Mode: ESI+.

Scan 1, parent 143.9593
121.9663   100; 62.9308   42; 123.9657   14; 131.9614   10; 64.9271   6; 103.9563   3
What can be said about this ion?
Likely inorganic or metal-containing ion. Estimated probability 0.80. tR 12.8 min.

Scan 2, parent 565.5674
282.2793   100 (C18H36NO+); 310.3108   93 (C20H40NO+); 299.3069   28 (C18H39N2O+); 327.3390   26 (C20H43N2O+); 283.2816   22; 311.3138   19; 281.2955   16 (C18H37N2+); 309.3264   16; 565.5677   11 (C36H73N2O2+ (precursor)); 328.3434   6; 300.3087   5; 563.3760   4; 562.3293   3; 158.9648   3; 226.9510   3; 312.3135   2; 330.8470   2; 90.9766   2
What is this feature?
Tentatively N-[2-(hexadecanoylamino)ethyl]octadecanamide, CCCCCCCCCCCCCCCCCC(=O)NCCNC(=O)CCCCCCCCCCCCCCC or a related isomer (C36H72N2O2, [M+H]+). Class: Fatty Acyls. Estimated probability 0.64. tR 13.1 min.
Structure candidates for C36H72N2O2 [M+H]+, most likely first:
64% N-[2-(hexadecanoylamino)ethyl]octadecanamide, CCCCCCCCCCCCCCCCCC(=O)NCCNC(=O)CCCCCCCCCCCCCCC
36% something else

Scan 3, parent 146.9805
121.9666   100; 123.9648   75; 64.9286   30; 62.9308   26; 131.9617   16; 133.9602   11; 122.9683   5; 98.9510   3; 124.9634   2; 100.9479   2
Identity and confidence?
Likely inorganic or metal-containing ion. Estimated probability 0.80. tR 13.1 min.

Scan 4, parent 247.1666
124.0870   100 (C6H10N3+); 148.0866   35 (C8H10N3+); 125.0892   12; 162.9923   10; 165.1153   10; 107.0607   10 (C6H7N2+); 83.0599   5 (C4H7N2+); 149.0845   5; 245.1702   4
What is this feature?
Tentative composition C12H19N6+. The call may need more than this one scan. Estimated probability 0.80. tR 13.1 min.

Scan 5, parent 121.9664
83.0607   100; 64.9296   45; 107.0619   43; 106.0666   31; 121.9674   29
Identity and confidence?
Likely inorganic or metal-containing ion. A better scan would help confirm this. Estimated probability 0.78. tR 13.1 min.

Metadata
Source given for the study: food metagenome
Instrument: maXis
Sample: method: C18 reverse phase UHPLC, ESI positive, Bruker maXis impact HD; setting: solid material, frozen; extract: ethanol-water (19:1); material: Butterfish_raw
Data set: GFOP - Food - Beverage - Data set 1
Repository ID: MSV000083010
